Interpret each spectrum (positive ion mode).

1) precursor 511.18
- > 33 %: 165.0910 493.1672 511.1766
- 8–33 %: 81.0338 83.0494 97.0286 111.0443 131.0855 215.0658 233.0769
Small ions: 131.0855 C10H11+, 111.0443 C6H7O2+, 97.0286 C5H5O2+, 83.0494 C5H7O+, 81.0338 C5H5O+. Observed at 1.0 min.

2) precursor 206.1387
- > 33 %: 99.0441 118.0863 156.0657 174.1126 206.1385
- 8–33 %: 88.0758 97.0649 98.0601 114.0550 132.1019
Small ions: 174.1126 C8H16NO3+, 132.1019 C6H14NO2+, 118.0863 C5H12NO2+, 88.0758 C4H10NO+. Observed at 1.1 min.

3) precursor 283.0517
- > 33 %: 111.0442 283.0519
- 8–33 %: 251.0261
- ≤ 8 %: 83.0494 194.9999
Small ions: 83.0494 C5H7O+. Observed at 1.1 min.

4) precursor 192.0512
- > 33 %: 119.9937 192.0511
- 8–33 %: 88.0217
No annotation. Observed at 1.2 min.

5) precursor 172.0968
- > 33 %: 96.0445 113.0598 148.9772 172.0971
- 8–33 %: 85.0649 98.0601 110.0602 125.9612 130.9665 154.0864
Small ions: 154.0864 C8H12NO2+, 113.0598 C6H9O2+, 110.0602 C6H8NO+, 98.0601 C5H8NO+, 96.0445 C5H6NO+, 85.0649 C5H9O+. Observed at 1.2 min.

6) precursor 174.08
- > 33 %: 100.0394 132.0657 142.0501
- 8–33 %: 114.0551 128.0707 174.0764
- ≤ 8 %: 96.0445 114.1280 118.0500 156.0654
Not annotated. Observed at 1.4 min.

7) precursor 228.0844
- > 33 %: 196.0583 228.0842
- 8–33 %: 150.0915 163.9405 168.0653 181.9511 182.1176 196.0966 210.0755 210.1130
Unknown. Observed at 1.5 min.

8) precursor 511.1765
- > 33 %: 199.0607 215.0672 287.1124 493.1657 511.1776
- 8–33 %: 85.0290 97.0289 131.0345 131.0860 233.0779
Small ions: 131.0860 C10H11+, 97.0289 C5H5O2+, 85.0290 C4H5O2+. Observed at 1.6 min.

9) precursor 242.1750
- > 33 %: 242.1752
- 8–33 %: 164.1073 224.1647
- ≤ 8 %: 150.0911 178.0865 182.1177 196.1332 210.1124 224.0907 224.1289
Unassigned. Observed at 2.2 min.

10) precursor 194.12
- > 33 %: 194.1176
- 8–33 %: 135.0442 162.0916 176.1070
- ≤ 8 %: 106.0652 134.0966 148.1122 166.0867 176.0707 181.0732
Small ions: 166.0867 C9H12NO2+. Observed at 2.4 min.

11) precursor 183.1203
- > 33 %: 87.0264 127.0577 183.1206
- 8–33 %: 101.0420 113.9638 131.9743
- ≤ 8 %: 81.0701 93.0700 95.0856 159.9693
Small ions: 95.0856 C7H11+, 93.0700 C7H9+, 81.0701 C6H9+. Observed at 2.5 min.

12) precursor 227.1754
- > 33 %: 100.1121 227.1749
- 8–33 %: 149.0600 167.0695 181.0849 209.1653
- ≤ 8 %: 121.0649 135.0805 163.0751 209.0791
Small ions: 100.1121 C6H14N+. Observed at 2.9 min.

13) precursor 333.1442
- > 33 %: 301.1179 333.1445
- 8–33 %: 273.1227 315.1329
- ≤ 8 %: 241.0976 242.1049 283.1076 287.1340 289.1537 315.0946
Unknown. Observed at 2.9 min.

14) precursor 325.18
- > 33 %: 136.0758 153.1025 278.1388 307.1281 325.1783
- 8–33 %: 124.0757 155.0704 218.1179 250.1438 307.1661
Small ions: 155.0704 C8H11O3+, 153.1025 C8H13N2O+, 136.0758 C8H10NO+, 124.0757 C7H10NO+. Often a marker: 136.0758 (tyrosine immonium); isomers are possible. Observed at 3.0 min.

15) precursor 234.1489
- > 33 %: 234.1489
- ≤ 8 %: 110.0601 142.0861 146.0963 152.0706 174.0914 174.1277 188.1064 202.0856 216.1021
Small ions: 174.1277 C12H16N+, 152.0706 C8H10NO2+, 146.0963 C10H12N+, 142.0861 C7H12NO2+, 110.0601 C6H8NO+. Observed at 3.1 min.

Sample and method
Source given for the study: environmental samples
MS platform: Q Exactive
This injection: method: C18 reverse phase, positive ESI, Q Exactive; material: seawater dissolved organic matter; latitude and longitude as deposited: 34.85 N, 121.45 W; extract: PPL solid-phase extraction, methanol elution
Title: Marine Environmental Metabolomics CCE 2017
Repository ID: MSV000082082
